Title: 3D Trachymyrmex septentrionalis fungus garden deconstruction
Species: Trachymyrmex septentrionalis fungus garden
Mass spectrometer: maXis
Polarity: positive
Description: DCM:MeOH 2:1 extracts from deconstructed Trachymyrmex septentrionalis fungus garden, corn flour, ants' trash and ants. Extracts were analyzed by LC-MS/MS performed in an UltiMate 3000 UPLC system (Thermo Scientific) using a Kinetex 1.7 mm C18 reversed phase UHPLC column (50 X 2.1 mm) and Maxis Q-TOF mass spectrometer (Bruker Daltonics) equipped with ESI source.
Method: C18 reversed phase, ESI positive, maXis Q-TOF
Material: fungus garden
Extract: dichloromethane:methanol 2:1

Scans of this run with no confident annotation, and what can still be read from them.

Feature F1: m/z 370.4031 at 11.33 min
strong (>30%): 282.3147 [C19H40N+] 300.3257 [C19H42NO+]
medium (5-30%): 268.2993 [C18H38N+] 283.3196 284.3302 301.3300 368.4173 370.4048 [C24H52NO+ precursor]
weak (<5%): 170.1900 [C11H24N+] 198.2264 226.2543 [C15H32N+] 244.2620 254.2798 285.3307
What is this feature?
Tentative composition C24H52NO+. This scan alone may not settle the call. (p = 0.82)

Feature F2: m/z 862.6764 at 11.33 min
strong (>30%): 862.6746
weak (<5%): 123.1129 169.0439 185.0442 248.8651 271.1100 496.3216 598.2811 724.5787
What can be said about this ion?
Tentative composition C51H92NO9+.

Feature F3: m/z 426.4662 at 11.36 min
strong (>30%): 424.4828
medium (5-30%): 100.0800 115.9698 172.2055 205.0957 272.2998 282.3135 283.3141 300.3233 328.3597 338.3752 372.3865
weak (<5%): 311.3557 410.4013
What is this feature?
Tentative composition C28H60NO+. This scan alone may not settle the call. Some main peaks are unassigned, so the spectrum may be mixed.

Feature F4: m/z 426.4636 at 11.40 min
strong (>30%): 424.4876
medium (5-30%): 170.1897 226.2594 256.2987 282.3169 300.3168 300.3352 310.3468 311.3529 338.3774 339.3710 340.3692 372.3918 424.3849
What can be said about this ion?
Tentative composition C28H60NO+. This scan alone may not settle the call. Some main peaks are unassigned, so the spectrum may be mixed.

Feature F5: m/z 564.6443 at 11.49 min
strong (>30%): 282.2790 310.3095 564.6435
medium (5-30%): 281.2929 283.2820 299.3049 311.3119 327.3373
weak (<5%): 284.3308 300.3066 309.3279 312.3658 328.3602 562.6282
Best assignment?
Tentative composition C39H82N+. This scan alone may not settle the call.

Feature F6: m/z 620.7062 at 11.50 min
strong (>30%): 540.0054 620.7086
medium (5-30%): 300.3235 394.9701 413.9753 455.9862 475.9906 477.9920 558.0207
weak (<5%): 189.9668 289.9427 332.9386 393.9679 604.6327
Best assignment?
Reads as inorganic or metal-containing ion. This scan alone may not settle the call. (p = 0.78)

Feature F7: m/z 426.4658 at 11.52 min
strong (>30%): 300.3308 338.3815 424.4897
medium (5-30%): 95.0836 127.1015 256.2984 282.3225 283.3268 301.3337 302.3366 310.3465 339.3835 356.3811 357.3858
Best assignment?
The ion is C28H60NO+. This scan alone may not settle the call. Some main peaks are unassigned, so the spectrum may be mixed.

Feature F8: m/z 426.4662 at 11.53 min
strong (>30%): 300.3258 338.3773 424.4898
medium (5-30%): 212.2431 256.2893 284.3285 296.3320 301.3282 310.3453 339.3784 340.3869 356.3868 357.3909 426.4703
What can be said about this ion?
Tentative composition C28H60NO+. This scan alone may not settle the call.
